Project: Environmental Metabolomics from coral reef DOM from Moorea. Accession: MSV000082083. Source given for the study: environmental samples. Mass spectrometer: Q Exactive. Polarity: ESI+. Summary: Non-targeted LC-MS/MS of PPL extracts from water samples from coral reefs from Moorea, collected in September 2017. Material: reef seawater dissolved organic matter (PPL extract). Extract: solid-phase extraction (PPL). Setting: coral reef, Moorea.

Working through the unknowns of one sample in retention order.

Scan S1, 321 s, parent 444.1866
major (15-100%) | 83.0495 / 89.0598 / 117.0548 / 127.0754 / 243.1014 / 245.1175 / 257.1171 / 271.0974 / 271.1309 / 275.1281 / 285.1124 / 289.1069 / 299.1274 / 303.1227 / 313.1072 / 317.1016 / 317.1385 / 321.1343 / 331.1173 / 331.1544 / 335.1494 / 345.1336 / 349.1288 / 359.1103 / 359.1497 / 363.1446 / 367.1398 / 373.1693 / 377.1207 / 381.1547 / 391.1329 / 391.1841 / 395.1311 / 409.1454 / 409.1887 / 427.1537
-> By mass alone: 127.0754 C7H11O2+, 117.0548 C5H9O3+, 89.0598 C4H9O2+, 83.0495 C5H7O+.

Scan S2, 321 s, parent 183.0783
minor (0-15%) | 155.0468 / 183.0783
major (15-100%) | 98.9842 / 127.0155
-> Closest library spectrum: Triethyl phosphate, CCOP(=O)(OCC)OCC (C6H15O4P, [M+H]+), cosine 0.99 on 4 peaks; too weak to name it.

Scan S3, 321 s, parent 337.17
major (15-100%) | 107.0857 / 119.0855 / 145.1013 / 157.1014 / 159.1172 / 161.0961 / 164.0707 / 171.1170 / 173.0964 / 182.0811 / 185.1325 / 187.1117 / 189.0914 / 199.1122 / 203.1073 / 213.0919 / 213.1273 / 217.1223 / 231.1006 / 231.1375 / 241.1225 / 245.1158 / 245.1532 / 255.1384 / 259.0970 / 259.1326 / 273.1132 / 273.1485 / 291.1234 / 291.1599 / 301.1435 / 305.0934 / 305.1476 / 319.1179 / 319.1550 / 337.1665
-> Probably not a sample metabolite as such: calcium adduct ion, CaC18H28NONa+. Estimated probability 0.64.

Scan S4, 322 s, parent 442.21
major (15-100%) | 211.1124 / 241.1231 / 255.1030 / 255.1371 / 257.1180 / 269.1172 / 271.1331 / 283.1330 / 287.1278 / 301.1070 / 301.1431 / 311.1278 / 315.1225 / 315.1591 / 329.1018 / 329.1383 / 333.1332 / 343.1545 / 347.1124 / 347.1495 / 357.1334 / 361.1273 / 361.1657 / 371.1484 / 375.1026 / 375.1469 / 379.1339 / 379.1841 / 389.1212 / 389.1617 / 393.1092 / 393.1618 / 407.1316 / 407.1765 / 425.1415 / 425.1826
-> No confident match or formula.

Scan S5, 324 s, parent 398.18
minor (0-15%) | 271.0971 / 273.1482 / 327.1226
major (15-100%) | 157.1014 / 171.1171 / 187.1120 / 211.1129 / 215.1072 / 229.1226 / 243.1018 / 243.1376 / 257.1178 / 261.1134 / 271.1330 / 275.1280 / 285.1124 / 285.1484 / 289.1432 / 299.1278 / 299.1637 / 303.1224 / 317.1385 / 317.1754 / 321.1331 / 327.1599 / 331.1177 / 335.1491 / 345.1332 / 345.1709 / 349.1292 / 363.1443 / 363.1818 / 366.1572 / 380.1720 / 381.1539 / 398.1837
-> By mass alone: 171.1171 C13H15+, 157.1014 C12H13+.

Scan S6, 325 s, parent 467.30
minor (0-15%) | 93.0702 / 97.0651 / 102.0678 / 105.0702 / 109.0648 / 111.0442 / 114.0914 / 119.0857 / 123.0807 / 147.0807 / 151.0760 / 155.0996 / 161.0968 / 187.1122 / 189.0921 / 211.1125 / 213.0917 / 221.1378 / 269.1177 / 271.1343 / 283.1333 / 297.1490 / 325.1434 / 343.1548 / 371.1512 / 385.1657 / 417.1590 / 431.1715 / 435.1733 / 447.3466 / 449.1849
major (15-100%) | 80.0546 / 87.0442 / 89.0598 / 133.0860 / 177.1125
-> By mass alone: 151.0760 C9H11O2+, 133.0860 C6H13O3+, 123.0807 C8H11O+, 119.0857 C9H11+, 114.0914 C6H12NO+, 111.0442 C6H7O2+, 109.0648 C7H9O+, 105.0702 C8H9+, 97.0651 C6H9O+, 93.0702 C7H9+, 89.0598 C4H9O2+, 87.0442 C4H7O2+.

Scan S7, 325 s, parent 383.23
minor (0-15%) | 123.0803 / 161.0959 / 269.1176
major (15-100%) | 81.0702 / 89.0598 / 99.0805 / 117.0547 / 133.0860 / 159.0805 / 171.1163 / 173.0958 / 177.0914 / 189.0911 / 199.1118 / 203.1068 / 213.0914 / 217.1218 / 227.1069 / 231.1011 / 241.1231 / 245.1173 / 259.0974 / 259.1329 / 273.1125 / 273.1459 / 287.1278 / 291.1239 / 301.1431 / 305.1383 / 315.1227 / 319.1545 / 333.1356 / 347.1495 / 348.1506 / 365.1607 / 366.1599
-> By mass alone: 171.1163 C13H15+, 133.0860 C6H13O3+, 123.0803 C8H11O+, 117.0547 C5H9O3+, 99.0805 C6H11O+, 89.0598 C4H9O2+, 81.0702 C6H9+.

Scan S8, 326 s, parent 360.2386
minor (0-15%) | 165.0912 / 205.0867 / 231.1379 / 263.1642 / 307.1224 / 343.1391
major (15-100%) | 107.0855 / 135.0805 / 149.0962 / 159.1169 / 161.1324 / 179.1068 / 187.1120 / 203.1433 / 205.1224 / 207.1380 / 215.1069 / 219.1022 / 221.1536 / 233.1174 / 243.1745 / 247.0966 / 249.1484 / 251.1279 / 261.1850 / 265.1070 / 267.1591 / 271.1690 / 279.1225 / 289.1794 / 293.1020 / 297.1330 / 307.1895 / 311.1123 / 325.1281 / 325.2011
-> By mass alone: 159.1169 C12H15+, 149.0962 C10H13O+, 135.0805 C9H11O+, 107.0855 C8H11+.
